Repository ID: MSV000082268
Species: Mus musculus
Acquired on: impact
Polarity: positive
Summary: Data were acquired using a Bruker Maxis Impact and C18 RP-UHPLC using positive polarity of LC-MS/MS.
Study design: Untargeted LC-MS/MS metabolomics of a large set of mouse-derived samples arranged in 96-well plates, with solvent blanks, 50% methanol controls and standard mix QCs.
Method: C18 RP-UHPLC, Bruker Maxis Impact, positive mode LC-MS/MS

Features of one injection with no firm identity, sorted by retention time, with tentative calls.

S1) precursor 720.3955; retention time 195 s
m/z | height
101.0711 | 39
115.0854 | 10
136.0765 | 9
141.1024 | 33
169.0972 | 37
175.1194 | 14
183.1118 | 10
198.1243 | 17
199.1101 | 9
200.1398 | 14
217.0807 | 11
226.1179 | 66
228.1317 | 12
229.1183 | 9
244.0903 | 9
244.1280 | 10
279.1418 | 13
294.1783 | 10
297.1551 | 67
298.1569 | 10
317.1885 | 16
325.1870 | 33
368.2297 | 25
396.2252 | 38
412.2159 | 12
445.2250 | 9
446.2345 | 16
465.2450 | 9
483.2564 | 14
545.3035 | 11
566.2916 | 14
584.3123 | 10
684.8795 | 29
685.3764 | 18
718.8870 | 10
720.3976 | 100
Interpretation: Small ions: 169.0972 C8H13N2O2+, 141.1024 C7H13N2O+, 101.0711 C4H9N2O+. Formula: undetermined. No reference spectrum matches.

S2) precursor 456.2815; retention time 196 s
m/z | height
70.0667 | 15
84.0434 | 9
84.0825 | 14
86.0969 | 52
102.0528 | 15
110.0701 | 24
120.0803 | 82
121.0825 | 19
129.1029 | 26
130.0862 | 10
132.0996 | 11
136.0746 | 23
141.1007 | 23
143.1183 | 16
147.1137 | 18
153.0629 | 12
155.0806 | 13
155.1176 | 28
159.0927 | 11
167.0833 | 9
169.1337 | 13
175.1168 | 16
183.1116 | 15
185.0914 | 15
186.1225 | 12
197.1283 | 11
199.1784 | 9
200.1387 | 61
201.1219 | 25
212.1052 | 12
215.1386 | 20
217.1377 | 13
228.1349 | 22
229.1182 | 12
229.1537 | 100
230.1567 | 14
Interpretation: Likely formula C21H37N5O6 ([M+H]+, ion C21H38N5O6+). (p = 0.87)

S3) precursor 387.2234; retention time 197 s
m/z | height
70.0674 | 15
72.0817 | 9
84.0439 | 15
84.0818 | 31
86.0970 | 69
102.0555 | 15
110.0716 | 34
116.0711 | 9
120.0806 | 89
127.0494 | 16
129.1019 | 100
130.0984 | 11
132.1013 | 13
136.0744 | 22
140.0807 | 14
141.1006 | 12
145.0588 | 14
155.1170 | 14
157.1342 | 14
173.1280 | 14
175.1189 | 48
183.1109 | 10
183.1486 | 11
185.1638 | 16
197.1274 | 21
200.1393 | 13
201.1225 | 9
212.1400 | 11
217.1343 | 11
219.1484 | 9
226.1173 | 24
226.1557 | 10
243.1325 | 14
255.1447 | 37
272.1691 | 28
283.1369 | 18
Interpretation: Small ions: 173.1280 C8H17N2O2+, 127.0494 C5H7N2O2+, 84.0439 C4H6NO+. Formula: undetermined. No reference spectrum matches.

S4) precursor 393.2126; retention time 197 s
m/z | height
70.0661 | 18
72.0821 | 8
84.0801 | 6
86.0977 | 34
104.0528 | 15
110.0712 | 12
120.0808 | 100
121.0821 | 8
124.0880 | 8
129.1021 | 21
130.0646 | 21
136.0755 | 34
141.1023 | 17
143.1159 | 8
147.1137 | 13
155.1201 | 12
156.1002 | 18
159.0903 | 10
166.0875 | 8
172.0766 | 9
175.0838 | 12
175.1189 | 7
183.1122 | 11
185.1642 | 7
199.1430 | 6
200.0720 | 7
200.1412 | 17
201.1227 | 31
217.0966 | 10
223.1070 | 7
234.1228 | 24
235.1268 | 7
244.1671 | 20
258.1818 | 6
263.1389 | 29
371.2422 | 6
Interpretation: [M+H]+ of C19H28N4O5; a weak lead is Leu-Asn-Phe, CC(C)CC(N)C(=O)NC(CC(N)=O)C(=O)NC(Cc1ccccc1)C(=O)O or something close to it. (p = 0.51)

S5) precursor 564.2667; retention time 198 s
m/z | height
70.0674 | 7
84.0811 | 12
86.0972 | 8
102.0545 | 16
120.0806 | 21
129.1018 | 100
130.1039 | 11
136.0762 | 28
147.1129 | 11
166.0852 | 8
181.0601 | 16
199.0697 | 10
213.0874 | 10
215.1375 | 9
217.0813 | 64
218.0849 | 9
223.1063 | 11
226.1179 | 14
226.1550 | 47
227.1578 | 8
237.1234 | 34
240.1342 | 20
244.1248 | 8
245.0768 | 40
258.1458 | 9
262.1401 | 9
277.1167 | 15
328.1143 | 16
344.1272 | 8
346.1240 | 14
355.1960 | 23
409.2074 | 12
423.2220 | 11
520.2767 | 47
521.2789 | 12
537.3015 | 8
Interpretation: Precursor loses CO2 to 520.2767. Small ions: 147.1129 C6H15N2O2+, 102.0545 C4H8NO2+, 84.0811 C5H10N+. Formula: undetermined. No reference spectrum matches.

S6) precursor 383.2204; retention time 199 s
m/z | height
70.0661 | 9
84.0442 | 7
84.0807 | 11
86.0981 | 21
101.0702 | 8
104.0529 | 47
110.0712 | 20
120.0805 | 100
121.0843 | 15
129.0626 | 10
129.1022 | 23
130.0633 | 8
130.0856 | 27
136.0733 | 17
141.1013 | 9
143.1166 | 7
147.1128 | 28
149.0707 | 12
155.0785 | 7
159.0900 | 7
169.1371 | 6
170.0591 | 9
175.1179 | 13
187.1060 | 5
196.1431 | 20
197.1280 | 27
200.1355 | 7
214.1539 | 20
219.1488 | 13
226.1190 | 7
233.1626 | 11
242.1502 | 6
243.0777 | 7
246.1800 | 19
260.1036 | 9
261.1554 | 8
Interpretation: Small ions: 147.1128 C6H15N2O2+, 110.0712 C5H8N3+, 101.0702 C4H9N2O+, 84.0807 C5H10N+, 84.0442 C4H6NO+. Possible markers: 110.0712 (histidine immonium). Formula: undetermined. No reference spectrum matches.

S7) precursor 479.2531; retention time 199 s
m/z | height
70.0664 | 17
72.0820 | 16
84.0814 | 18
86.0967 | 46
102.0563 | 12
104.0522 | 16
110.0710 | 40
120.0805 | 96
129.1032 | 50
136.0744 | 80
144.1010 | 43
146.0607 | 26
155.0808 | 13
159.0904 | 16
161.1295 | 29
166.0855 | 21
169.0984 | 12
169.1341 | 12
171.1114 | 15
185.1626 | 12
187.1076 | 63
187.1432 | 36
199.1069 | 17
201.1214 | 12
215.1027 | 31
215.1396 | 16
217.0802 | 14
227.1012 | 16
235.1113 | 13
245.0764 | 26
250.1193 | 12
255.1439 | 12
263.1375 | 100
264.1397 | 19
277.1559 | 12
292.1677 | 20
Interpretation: Small ions: 110.0710 C5H8N3+, 86.0967 C5H12N+. Possible markers: 110.0710 (histidine immonium), 86.0967 (leucine or isoleucine immonium). Formula: undetermined. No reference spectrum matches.

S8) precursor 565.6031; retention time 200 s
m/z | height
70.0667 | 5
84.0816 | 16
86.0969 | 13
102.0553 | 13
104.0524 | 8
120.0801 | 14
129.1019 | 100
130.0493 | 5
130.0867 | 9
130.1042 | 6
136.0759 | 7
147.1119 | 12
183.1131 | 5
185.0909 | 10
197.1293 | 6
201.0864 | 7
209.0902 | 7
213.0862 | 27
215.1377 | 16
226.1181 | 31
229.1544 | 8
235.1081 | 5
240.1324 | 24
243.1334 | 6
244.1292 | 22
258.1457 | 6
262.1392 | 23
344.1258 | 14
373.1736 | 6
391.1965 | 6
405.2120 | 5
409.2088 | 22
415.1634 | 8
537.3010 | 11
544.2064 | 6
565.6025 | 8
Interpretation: Small ions: 147.1119 C6H15N2O2+, 136.0759 C8H10NO+, 130.0493 C5H8NO3+, 102.0553 C4H8NO2+, 86.0969 C5H12N+. Formula: undetermined. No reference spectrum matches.

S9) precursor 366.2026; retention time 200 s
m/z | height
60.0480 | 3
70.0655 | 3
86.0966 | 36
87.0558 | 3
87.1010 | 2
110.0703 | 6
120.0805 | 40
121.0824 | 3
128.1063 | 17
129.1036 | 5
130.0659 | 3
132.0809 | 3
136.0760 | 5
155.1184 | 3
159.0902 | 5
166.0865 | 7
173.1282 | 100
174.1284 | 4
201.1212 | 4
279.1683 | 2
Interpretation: Main product ions: 173.1282 C8H17N2O2+, 166.0865 C9H12NO2+, 136.0760 C8H10NO+, 128.1063 C7H14NO+, 110.0703 C5H8N3+, 86.0966 C5H12N+. [M+H]+ of C18H27N3O5; a weak lead is Ser-Leu-Phe, CC(C)CC(NC(=O)C(N)CO)C(=O)NC(Cc1ccccc1)C(=O)O or something close to it. Class: Polypeptides. (p = 0.53).
Chance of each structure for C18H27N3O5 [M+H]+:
- 0.26 Ser-Leu-Phe, CC(C)CC(NC(=O)C(N)CO)C(=O)NC(Cc1ccccc1)C(=O)O
- 0.07 Ser-Ile-Phe, CCC(C)C(NC(=O)C(N)CO)C(=O)NC(Cc1ccccc1)C(=O)O
- 0.67 other

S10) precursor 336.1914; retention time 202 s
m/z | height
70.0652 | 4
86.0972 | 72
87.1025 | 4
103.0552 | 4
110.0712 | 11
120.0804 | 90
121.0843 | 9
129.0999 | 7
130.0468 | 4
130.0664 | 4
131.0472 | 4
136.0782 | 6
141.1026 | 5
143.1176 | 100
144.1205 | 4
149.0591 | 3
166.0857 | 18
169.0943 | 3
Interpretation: [M+H]+ of C17H25N3O4; a weak lead is Gly-Leu-Phe, CC(C)CC(NC(=O)CN)C(=O)NC(Cc1ccccc1)C(=O)O or something close to it. (p = 0.52).
Chance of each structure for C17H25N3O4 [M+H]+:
- 0.22 Gly-Ile-Phe, CCC(C)C(NC(=O)CN)C(=O)NC(Cc1ccccc1)C(=O)O
- 0.19 Gly-Leu-Phe, CC(C)CC(NC(=O)CN)C(=O)NC(Cc1ccccc1)C(=O)O
- 0.59 other

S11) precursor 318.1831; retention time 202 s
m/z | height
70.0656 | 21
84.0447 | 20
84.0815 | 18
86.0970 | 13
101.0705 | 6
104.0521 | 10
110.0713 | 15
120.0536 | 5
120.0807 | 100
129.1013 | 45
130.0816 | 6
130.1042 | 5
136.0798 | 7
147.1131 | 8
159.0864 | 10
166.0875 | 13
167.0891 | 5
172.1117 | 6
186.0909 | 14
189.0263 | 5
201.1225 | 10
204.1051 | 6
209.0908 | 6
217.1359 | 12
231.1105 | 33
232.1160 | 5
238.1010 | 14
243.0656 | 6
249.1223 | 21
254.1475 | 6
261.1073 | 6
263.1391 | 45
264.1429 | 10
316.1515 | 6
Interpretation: Small ions: 172.1117 C12H14N+, 101.0705 C4H9N2O+, 84.0447 C4H6NO+, 70.0656 C4H8N+. Possible markers: 84.0447 (glutamate or glutamine fragment), 70.0656 (proline immonium). Formula: undetermined. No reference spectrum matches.

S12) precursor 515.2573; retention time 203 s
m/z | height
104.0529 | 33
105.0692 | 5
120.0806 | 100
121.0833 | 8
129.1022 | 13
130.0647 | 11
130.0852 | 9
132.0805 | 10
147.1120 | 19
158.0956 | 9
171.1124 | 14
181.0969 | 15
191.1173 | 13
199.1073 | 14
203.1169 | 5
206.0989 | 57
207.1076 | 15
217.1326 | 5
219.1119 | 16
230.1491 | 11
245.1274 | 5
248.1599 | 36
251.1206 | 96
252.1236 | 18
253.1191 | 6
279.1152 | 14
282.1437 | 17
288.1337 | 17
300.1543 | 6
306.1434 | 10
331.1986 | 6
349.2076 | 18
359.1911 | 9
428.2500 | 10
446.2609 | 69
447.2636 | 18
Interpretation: Small ions: 171.1124 C8H15N2O2+, 158.0956 C11H12N+, 147.1120 C6H15N2O2+, 132.0805 C9H10N+, 130.0647 C9H8N+, 105.0692 C8H9+. Formula: undetermined. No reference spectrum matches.

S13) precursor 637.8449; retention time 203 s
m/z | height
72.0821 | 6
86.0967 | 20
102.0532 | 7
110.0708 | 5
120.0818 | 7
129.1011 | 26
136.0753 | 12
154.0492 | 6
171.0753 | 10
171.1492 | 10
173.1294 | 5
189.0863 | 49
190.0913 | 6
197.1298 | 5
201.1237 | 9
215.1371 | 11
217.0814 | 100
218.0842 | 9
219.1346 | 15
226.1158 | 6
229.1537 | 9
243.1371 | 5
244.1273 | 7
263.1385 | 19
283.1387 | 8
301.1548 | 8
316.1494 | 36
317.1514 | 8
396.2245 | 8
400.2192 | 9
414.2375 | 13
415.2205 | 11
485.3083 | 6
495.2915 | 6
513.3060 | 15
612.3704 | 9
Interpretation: Small ions: 171.1492 C9H19N2O+, 171.0753 C7H11N2O3+, 136.0753 C8H10NO+, 110.0708 C5H8N3+, 86.0967 C5H12N+. Possible markers: 86.0967 (leucine or isoleucine immonium). Formula: undetermined. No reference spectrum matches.

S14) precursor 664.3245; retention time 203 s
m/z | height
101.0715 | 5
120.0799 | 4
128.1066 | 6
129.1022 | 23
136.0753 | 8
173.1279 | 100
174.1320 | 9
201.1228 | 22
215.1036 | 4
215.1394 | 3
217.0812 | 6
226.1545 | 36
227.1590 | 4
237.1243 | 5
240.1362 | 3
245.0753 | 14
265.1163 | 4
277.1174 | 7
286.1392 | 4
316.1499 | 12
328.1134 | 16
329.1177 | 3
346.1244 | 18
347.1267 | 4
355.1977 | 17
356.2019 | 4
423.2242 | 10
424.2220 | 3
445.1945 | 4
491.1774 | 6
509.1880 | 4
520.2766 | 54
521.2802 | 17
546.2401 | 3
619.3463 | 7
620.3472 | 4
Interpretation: Small ions: 173.1279 C8H17N2O2+, 136.0753 C8H10NO+, 128.1066 C7H14NO+. Formula: undetermined. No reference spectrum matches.

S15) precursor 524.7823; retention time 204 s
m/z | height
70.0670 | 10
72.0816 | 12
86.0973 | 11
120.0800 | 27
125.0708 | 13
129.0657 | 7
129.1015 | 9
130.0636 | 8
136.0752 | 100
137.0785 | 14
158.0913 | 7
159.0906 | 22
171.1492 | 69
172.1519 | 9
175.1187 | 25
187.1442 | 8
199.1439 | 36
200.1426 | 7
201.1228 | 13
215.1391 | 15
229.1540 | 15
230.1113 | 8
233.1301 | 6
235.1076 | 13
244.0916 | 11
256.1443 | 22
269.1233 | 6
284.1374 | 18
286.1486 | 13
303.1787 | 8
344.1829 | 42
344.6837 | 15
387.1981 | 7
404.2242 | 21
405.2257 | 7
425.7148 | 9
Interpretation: Small ions: 171.1492 C9H19N2O+, 159.0906 C10H11N2+, 136.0752 C8H10NO+, 129.0657 C5H9N2O2+, 125.0708 C6H9N2O+. Possible markers: 159.0906 (tryptophan immonium), 136.0752 (tyrosine immonium). Formula: undetermined. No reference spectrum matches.

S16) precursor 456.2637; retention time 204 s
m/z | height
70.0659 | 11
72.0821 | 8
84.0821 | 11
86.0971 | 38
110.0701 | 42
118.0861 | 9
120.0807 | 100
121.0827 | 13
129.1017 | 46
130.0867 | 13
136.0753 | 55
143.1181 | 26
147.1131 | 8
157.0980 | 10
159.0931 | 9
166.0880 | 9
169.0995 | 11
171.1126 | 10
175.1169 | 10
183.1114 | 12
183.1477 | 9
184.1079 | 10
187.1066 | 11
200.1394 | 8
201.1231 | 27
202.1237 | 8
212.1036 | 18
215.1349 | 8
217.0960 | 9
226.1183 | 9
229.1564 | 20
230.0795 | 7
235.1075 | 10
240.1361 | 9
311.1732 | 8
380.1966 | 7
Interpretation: Small ions: 171.1126 C8H15N2O2+, 143.1181 C7H15N2O+, 136.0753 C8H10NO+, 130.0867 C6H12NO2+, 118.0861 C5H12NO2+. Possible markers: 136.0753 (tyrosine immonium). Formula: undetermined. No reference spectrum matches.
